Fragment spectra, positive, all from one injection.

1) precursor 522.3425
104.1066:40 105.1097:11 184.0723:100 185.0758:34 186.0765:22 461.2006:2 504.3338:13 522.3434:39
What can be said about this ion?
Mass differences fit H2O to 504.3338. Small ions: 104.1066 C5H14NO+. Possible markers: 104.1066 (choline). Retention 1026 s.

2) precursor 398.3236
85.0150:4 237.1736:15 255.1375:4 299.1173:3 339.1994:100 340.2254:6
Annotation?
The ion is C23H44NO4+. This scan alone may not settle the call. Some main peaks are unassigned, so the spectrum may be mixed. Retention 1034 s.

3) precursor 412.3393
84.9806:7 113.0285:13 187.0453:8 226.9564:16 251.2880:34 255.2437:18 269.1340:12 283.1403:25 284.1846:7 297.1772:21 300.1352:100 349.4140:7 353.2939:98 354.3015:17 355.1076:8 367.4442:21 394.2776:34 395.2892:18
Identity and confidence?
The ion is C24H46NO4+. This scan alone may not settle the call. Some main peaks are unassigned, so the spectrum may be mixed. Retention 1039 s.

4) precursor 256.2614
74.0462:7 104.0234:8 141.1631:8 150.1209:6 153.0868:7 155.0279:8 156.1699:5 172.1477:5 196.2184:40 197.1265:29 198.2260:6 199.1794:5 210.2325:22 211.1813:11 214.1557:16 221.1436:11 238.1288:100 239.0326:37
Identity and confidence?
Tentative composition C16H34NO+. Some main peaks are unassigned, so the spectrum may be mixed. Retention 1041 s.

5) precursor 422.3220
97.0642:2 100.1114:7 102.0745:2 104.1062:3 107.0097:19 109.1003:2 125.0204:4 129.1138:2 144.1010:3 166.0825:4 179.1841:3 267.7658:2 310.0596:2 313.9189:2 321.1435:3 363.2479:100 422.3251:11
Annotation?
Small ions: 100.1114 C6H14N+. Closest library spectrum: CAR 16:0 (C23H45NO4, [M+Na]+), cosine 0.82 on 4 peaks; too weak to name it. Retention 1089 s.

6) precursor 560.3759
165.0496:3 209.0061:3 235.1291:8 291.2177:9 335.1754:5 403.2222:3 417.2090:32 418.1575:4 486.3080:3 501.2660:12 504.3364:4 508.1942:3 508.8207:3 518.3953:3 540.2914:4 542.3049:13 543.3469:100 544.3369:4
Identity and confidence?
Tentative composition C29H54NO9+. This scan alone may not settle the call. Retention 1098 s.

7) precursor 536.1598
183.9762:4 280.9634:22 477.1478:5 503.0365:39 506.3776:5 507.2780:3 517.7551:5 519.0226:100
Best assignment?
Reads as siloxane background ion. This scan alone may not settle the call. Retention 1103 s.

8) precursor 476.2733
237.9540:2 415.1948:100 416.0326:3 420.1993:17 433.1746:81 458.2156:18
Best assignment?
The ion is C21H44NNaO7P+. This scan alone may not settle the call. Some main peaks are unassigned, so the spectrum may be mixed. Retention 1143 s.

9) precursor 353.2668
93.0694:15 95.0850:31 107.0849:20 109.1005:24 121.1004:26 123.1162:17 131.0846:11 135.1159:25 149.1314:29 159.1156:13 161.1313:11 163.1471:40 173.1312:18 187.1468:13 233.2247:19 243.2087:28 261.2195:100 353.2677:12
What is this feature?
Likely the lipid MG 18:3 (C21H36O4, [M+H]+). Retention 1150 s.
Annotated peaks: 93.0694 C7H9+; 95.0850 C7H11+; 107.0849 C8H11+; 109.1005 C8H13+; 121.1004 C9H13+; 123.1162 C9H15+; 131.0846 C10H11+; 135.1159 C10H15+; 149.1314 C11H17+; 159.1156 C12H15+; 161.1313 C12H17+; 163.1471 C12H19+; 173.1312 C13H17+; 187.1468 C14H19+; 233.2247 C17H29+; 243.2087 C18H27+; 261.2195 C18H29O+; 353.2677 C21H37O4+ precursor

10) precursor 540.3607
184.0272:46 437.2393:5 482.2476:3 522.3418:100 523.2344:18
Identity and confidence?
The ion is C26H55NO8P+. This scan alone may not settle the call. Some main peaks are unassigned, so the spectrum may be mixed. Retention 1168 s.

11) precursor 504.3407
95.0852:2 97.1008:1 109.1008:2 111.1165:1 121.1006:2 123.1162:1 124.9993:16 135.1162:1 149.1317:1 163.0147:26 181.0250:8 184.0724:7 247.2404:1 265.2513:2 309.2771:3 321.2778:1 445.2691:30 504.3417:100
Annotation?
Likely the lipid LPC O-18:3 (C26H50NO6P, [M+H]+). Retention 1170 s.
Annotated peaks: 95.0852 C7H11+; 109.1008 C8H13+; 121.1006 C9H13+; 124.9993 C2H6O4P+; 135.1162 C10H15+; 163.0147 C5H8O4P+; 181.0250 C5H10O5P+; 184.0724 C5H15NO4P+; 265.2513 C18H33O+; 309.2771 C20H37O2+; 445.2691 C23H42O6P+; 504.3417 C26H51NO6P+ precursor

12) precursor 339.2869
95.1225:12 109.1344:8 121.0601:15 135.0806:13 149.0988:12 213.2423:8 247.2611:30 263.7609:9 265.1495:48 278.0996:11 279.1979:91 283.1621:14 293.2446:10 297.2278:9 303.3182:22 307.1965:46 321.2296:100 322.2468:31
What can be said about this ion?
The ion is C21H39O3+. This scan alone may not settle the call. Some main peaks are unassigned, so the spectrum may be mixed. Retention 1173 s.

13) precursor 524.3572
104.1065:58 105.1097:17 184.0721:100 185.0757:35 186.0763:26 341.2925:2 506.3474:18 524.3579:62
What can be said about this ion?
Mass differences fit H2O to 506.3474. Small ions: 104.1065 C5H14NO+. Possible markers: 104.1065 (choline). Retention 1179 s.

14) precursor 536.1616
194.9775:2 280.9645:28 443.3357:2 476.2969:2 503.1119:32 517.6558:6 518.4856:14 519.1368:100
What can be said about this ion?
Reads as siloxane background ion. This scan alone may not settle the call. Retention 1185 s.

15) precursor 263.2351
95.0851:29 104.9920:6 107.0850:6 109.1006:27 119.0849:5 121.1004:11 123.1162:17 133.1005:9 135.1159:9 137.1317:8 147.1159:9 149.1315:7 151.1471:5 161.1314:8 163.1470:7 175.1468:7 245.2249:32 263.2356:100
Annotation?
The ion is C18H31O+. Retention 1195 s.
Annotated peaks: 95.0851 C7H11+; 107.0850 C8H11+; 109.1006 C8H13+; 119.0849 C9H11+; 121.1004 C9H13+; 123.1162 C9H15+; 133.1005 C10H13+; 135.1159 C10H15+; 137.1317 C10H17+; 147.1159 C11H15+; 149.1315 C11H17+; 151.1471 C11H19+; 161.1314 C12H17+; 163.1470 C12H19+; 175.1468 C13H19+; 245.2249 C18H29+; 263.2356 C18H31O+ precursor

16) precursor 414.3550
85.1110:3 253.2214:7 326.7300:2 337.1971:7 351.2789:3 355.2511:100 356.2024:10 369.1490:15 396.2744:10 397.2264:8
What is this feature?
The ion is C24H48NO4+. This scan alone may not settle the call. Some main peaks are unassigned, so the spectrum may be mixed. Retention 1198 s.

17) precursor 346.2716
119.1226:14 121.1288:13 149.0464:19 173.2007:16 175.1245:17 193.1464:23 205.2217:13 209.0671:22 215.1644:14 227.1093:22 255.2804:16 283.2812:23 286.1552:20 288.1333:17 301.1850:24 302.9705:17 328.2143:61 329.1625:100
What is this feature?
Tentative composition C22H36NO2+. This scan alone may not settle the call. Some main peaks are unassigned, so the spectrum may be mixed. Retention 1202 s.

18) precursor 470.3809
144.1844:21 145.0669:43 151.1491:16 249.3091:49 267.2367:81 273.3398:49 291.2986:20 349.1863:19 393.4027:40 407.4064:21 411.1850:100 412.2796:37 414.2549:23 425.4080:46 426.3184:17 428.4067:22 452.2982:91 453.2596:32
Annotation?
Tentative composition C27H52NO5+. This scan alone may not settle the call. Retention 1210 s.

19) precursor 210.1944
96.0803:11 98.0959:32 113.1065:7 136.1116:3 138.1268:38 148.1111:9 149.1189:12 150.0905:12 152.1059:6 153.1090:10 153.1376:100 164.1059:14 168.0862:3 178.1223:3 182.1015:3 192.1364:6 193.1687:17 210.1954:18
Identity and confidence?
Likely formula C12H23N3 ([M+H]+, ion C12H24N3+). Retention 1213 s.
Annotated peaks: 96.0803 C6H10N+; 98.0959 C6H12N+; 113.1065 C6H13N2+; 138.1268 C9H16N+; 149.1189 C10H15N+•; 153.1376 C9H17N2+; 193.1687 C12H21N2+; 210.1954 C12H24N3+ precursor

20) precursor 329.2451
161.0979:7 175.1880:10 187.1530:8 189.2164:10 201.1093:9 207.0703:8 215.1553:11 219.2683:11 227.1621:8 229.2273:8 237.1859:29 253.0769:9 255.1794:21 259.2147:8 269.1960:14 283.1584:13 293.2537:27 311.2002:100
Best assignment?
The ion is C22H33O2+. This scan alone may not settle the call. Some main peaks are unassigned, so the spectrum may be mixed. Retention 1216 s.

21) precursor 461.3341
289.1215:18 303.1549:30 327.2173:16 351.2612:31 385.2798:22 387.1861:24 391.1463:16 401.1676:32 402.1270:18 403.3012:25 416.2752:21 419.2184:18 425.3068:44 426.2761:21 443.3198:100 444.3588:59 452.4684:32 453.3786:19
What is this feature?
Tentative composition C27H45N2O4+. Some main peaks are unassigned, so the spectrum may be mixed. Retention 1217 s.

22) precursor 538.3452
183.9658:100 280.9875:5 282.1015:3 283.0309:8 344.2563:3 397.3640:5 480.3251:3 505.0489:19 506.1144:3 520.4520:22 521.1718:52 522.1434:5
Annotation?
Tentative composition C26H53NO8P+. This scan alone may not settle the call. Retention 1235 s.

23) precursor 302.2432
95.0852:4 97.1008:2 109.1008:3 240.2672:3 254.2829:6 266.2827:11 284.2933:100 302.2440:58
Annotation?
The ion is C18H33NNaO+. Another ion of the same compound would help confirm this. Some main peaks are unassigned, so the spectrum may be mixed. Retention 1244 s.

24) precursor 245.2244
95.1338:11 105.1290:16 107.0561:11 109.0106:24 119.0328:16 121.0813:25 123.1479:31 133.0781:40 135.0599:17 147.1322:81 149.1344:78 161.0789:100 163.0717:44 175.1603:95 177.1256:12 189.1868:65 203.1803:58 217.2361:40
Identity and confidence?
Tentative composition C18H29+. Another ion of the same compound would help confirm this. Some main peaks are unassigned, so the spectrum may be mixed. Retention 1248 s.

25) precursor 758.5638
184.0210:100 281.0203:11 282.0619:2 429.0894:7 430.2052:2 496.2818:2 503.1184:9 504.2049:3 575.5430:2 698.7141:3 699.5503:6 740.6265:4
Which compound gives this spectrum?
Tentative composition C42H81NO8P+. Retention 1263 s.

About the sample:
Organism: Mus musculus
Sample: material: lung; method: LC-MS/MS lipidomics, HSS T3 column, Velos Orbitrap, positive mode; strain: C57BL/6J
Dataset: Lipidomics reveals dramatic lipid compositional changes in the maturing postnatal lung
